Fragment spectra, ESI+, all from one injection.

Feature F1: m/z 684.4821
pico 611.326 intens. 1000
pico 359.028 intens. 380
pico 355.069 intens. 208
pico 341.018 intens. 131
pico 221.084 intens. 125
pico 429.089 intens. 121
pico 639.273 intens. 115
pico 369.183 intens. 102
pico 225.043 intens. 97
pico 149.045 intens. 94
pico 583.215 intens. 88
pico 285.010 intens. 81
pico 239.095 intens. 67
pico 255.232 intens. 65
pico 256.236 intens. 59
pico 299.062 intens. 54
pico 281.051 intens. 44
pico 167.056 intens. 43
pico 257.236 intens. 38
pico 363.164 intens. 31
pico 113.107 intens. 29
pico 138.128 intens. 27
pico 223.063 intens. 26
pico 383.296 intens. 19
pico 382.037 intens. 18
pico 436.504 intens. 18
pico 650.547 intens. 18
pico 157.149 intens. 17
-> Reads as siloxane background ion. Confidence 0.95. RT = 20.3 min

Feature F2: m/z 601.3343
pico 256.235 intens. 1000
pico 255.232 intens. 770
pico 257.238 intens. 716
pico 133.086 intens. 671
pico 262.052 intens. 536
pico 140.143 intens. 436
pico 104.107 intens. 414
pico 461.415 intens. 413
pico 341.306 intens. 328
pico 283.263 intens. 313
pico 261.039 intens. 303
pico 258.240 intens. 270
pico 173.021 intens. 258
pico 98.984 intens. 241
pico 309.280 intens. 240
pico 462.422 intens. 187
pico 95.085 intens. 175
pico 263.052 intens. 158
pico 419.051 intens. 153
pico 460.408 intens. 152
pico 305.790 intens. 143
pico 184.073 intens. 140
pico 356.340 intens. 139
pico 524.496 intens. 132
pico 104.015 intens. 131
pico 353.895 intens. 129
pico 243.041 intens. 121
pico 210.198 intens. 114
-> Small ions: 140.143 C9H18N+, 104.107 C5H14NO+, 95.085 C7H11+. Possible markers: 104.107 (choline). RT = 20.7 min

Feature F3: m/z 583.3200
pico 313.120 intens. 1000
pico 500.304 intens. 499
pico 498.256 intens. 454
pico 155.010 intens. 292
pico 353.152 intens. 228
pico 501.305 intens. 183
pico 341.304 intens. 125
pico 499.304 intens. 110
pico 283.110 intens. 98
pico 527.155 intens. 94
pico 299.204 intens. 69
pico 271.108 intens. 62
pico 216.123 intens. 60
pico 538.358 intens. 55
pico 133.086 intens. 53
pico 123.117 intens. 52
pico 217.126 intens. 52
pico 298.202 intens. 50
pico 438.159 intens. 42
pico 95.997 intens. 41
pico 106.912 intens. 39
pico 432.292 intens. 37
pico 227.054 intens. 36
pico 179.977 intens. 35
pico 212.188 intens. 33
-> Likely the lipid LPI 18:0 (C27H53O12P, [M+H-H2O]+). This scan alone may not settle the call. Confidence 0.73. RT = 20.5 min

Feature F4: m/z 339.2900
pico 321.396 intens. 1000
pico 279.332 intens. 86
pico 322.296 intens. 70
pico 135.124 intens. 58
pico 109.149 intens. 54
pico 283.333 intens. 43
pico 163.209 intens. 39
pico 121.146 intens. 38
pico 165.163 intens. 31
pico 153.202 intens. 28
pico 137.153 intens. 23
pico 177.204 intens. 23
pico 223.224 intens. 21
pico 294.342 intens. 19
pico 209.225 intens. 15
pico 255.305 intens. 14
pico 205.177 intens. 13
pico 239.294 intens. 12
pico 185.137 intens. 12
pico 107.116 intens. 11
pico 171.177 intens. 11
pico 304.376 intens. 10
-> The ion is C21H39O3+. This scan alone may not settle the call. Much of the strong signal is not assigned to this ion. RT = 20.5 min

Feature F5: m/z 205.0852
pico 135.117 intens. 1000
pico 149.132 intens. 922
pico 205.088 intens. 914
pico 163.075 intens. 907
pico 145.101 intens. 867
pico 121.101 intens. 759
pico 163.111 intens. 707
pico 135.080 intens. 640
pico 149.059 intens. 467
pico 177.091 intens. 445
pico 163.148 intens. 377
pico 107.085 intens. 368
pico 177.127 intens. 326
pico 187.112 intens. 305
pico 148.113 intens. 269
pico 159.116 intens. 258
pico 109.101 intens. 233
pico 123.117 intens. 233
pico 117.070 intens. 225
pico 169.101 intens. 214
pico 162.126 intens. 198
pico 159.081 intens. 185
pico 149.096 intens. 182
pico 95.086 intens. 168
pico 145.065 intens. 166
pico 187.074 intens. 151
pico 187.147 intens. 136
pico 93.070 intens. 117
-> Losses from the precursor: CO to 177.091, C2H2O to 163.075, CH2O2 to 159.081, C2H4O2 to 145.065. Best ion formula, uncertain: C12H13O3+. Confidence 0.83. RT = 19.9 min

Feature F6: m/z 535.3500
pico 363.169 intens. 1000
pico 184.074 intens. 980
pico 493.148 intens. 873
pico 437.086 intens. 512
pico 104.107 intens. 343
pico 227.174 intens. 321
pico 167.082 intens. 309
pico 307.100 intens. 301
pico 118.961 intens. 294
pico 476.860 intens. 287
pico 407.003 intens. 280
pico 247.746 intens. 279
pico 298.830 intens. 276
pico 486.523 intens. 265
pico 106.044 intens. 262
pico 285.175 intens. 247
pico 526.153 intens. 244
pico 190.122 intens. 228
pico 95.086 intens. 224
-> Tentatively the lipid LPC 18:3 (C26H48NO7P, [M+NH4]+). RT = 20.3 min

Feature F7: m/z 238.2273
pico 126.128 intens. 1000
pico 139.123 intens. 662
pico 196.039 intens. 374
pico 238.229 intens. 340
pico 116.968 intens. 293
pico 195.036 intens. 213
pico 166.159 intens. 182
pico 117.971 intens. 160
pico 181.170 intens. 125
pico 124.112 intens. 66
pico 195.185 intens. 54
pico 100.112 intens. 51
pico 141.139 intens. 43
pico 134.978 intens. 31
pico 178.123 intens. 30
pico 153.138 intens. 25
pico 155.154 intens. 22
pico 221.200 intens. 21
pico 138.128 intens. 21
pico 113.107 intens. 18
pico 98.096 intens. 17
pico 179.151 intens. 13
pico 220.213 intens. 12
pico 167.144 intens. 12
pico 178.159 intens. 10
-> Best ion formula, uncertain: C14H28N3+. Confidence 0.51. RT = 20.1 min

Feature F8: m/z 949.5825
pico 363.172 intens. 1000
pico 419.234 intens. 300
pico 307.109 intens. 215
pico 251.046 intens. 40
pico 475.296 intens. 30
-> Best ion formula, uncertain: C56H87O8P2+. Confidence 0.68. RT = 20.3 min.
Ranked candidates for C28H43O4P [2M+H]+: bis(2,4-ditert-butylphenyl) hydrogen phosphate, CC(C)(C)c1ccc(OP(=O)(O)Oc2ccc(C(C)(C)C)cc2C(C)(C)C)c(C(C)(C)C)c1: 0.30 | not listed: 0.70

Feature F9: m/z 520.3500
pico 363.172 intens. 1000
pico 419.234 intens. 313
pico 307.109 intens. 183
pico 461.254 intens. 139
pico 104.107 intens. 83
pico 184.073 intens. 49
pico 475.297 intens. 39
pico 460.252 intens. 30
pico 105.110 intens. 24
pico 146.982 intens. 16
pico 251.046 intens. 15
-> Best ion formula, uncertain: C30H51NO4P+. This scan alone may not settle the call. Confidence 0.50. RT = 20.2 min.
Ranked candidates for C30H47O4P [M+NH4]+: bis(2,4-ditert-butylphenyl) ethyl phosphate, CCOP(=O)(Oc1ccc(C(C)(C)C)cc1C(C)(C)C)Oc1ccc(C(C)(C)C)cc1C(C)(C)C: 0.28 | not listed: 0.72

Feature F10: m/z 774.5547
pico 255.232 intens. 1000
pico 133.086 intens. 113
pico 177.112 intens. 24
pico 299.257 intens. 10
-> [M+NH4]+ of C38H76O14; a weak lead is CCCCCCCCCCCCCC(=O)OCCOCCOCCOCCOCCOCCOCCOCCOCCOCCOCCOCCO or something close to it. Confidence 0.51. RT = 19.5 min.
Ranked candidates for C38H76O14 [M+NH4]+: CCCCCCCCCCCCCC(=O)OCCOCCOCCOCCOCCOCCOCCOCCOCCOCCOCCOCCO: 0.51 | not listed: 0.49

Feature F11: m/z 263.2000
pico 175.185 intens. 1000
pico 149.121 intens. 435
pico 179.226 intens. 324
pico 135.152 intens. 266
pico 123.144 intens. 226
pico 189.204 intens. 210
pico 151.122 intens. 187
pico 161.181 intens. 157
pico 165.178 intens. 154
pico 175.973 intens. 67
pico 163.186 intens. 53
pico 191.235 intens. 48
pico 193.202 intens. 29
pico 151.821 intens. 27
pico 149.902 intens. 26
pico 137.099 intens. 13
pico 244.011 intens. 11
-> The ion is C17H27O2+. This scan alone may not settle the call. Much of the strong signal is not assigned to this ion. RT = 19.9 min

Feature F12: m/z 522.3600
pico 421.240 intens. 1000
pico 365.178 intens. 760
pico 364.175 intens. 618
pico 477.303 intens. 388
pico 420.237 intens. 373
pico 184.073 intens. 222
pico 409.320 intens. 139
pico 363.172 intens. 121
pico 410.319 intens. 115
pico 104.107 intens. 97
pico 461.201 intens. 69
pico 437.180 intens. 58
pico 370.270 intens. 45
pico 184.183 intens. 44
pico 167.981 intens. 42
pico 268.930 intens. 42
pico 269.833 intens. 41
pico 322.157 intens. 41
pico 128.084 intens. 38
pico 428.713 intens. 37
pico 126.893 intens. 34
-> Losses from the precursor: C2H7N to 477.303. Small ions: 104.107 C5H14NO+. Formula candidates: C26H52NO9+ (score 0.18, explains 72%). RT = 19.2 min

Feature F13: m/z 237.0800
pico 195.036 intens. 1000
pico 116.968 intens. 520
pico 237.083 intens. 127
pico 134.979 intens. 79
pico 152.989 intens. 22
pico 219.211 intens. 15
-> Reads as calcium adduct ion (CaC8H21O3S+). Confidence 0.93. RT = 20.1 min

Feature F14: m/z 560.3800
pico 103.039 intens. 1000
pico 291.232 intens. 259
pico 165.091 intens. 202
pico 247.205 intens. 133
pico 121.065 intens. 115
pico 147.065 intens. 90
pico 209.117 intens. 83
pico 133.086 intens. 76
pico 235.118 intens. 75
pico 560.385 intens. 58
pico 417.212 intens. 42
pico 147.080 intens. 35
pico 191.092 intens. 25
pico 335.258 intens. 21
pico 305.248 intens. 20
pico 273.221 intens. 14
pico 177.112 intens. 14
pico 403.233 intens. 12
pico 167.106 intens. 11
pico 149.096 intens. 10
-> [M+NH4]+ of C29H50O9; a weak lead is CCCCCCCCCc1ccc(OCCOCCOCCOCCOCCOCCOCC(=O)O)cc1 or something close to it. Confidence 0.50. RT = 19.4 min.
Ranked candidates for C29H50O9 [M+NH4]+: CCCCCCCCCc1ccc(OCCOCCOCCOCCOCCOCCOCC(=O)O)cc1: 0.20 | CCC(C)CCC(CC)c1ccc(OCCOCCOCCOCCOCCOCCOCC(=O)O)cc1: 0.06 | not listed: 0.74

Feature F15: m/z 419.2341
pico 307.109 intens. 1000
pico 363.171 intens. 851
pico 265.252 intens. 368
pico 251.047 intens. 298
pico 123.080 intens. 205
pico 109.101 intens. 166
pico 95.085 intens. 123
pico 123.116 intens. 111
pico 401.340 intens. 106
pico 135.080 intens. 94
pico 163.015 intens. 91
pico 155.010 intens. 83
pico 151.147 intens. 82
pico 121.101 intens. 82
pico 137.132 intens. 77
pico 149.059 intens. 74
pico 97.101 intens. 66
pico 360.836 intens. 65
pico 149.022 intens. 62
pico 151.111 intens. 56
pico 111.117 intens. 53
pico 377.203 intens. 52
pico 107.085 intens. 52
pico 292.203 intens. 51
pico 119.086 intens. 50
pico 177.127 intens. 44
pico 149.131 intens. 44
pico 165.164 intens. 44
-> Losses from the precursor: C4H8 to 363.171. Likely formula C24H35O4P ([M+H]+, ion C24H36O4P+). Likely class: Organic phosphoric acids and derivatives. This scan alone may not settle the call. Confidence 0.89. RT = 19.6 min.
Ranked candidates for C24H35O4P [M+H]+: CC(C)(C)c1ccc(OP(=O)(O)Oc2ccccc2C(C)(C)C)c(C(C)(C)C)c1: 0.20 | CC(C)(C)c1ccc(OP(=O)(O)Oc2ccc(C(C)(C)C)cc2C(C)(C)C)cc1 (in silico): 0.05 | not listed: 0.75

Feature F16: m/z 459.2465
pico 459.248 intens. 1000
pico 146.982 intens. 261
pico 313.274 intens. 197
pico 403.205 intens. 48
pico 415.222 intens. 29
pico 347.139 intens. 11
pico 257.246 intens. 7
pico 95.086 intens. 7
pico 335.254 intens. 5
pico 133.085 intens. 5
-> [M+Na]+ of C21H41O7P; a weak lead is C=COP(=O)(O)OCC(O)COC(=O)CCCCCCCCCCCCCCC or something close to it. Confidence 0.51. RT = 20.0 min.
Ranked candidates for C21H41O7P [M+Na]+: C=COP(=O)(O)OCC(O)COC(=O)CCCCCCCCCCCCCCC: 0.25 | CCCCCCCCCCCCCCCC(=O)OCC(O)COP1(=O)OCCO1 (in silico): 0.10 | not listed: 0.65

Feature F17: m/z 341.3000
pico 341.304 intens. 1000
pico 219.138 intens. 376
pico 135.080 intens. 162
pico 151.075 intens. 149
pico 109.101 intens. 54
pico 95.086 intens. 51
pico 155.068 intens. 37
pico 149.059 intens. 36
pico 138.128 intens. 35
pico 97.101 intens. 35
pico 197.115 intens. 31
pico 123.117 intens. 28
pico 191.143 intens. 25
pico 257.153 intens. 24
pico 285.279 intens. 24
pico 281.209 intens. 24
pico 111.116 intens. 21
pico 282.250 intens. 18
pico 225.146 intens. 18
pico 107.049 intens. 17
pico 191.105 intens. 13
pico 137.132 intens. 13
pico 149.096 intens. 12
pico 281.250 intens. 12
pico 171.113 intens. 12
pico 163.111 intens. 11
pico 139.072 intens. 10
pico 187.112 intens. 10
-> Small ions: 138.128 C9H16N+, 109.101 C8H13+, 95.086 C7H11+. RT = 19.4 min

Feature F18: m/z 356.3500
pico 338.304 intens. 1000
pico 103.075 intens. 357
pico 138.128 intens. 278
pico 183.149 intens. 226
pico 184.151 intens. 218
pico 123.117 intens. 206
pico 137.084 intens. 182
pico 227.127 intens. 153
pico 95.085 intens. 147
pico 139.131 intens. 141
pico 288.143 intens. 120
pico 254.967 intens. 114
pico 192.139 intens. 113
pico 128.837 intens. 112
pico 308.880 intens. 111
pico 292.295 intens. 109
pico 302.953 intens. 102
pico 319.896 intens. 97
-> Best ion formula, uncertain: C22H46NO2+. This scan alone may not settle the call. RT = 19.5 min

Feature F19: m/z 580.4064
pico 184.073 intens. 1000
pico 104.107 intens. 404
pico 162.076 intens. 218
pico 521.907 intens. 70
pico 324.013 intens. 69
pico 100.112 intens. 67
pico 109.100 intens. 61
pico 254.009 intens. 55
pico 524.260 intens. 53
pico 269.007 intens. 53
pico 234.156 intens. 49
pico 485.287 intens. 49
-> Small ions: 104.107 C5H14NO+, 100.112 C6H14N+. Possible markers: 104.107 (choline). RT = 19.9 min

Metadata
Organism or sample type: Homo sapiens
Instrument: LTQ Orbitrap Velos
Time: 48 h
Material: primary human airway epithelial cells
Treatment: mock infection
Method: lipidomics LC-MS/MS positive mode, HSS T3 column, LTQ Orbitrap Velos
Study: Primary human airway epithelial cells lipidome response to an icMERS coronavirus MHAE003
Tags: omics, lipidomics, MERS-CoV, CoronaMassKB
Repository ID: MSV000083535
